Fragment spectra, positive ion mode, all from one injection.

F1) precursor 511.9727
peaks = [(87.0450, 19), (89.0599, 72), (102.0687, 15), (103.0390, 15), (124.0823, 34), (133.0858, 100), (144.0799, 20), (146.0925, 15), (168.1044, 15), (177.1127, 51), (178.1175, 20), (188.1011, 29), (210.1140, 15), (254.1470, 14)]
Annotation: Small ions: 144.0799 C10H10N+, 103.0390 C4H7O3+, 89.0599 C4H9O2+. Retention 3.8 min.

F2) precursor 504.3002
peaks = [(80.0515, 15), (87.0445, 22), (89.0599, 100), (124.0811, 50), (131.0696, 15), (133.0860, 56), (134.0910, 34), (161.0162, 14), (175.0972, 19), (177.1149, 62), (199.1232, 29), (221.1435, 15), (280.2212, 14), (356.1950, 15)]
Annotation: Best ion formula, uncertain: C21H46NO12+. A better scan would help confirm this. Retention 3.8 min.

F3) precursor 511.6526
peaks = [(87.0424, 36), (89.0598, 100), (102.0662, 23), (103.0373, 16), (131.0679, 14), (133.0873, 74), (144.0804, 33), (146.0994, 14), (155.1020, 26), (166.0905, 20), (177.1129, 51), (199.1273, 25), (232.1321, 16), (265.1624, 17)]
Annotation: Small ions: 144.0804 C10H10N+, 89.0598 C4H9O2+. Retention 3.8 min.

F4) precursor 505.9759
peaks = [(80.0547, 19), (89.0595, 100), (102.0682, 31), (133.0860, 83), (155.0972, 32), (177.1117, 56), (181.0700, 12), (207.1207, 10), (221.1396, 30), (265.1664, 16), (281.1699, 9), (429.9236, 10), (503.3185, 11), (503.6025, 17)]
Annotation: Small ions: 133.0860 C6H13O3+, 89.0595 C4H9O2+. Retention 3.8 min.

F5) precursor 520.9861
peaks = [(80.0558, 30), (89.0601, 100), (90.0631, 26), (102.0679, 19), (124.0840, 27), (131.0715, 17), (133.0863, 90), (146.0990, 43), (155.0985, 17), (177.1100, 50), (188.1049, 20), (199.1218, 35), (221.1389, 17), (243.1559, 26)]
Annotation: Small ions: 133.0863 C6H13O3+, 89.0601 C4H9O2+. Retention 3.8 min.

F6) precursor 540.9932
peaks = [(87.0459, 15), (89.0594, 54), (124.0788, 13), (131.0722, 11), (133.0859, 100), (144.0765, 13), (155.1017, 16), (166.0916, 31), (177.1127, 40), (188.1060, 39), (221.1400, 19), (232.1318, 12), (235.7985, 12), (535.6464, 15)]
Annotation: Small ions: 133.0859 C6H13O3+, 89.0594 C4H9O2+. Retention 3.8 min.

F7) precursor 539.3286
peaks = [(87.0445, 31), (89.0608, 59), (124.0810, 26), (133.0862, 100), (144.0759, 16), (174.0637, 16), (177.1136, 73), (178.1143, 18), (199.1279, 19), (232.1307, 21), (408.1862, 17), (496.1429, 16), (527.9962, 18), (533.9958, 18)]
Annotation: Small ions: 144.0759 C5H10N3O2+, 133.0862 C6H13O3+, 87.0445 C4H7O2+. Retention 3.8 min.

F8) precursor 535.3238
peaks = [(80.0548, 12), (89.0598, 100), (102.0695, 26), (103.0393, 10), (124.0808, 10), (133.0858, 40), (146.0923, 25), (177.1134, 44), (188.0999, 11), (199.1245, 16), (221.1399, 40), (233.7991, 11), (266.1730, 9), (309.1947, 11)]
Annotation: Small ions: 103.0393 C4H7O3+, 89.0598 C4H9O2+. Retention 3.8 min.

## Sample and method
Organism: Homo sapiens
Mass spectrometer: maXis
Study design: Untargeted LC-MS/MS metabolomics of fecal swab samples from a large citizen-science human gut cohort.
Material: feces
Extract: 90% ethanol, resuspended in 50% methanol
Title: AmericanGut3K dataset
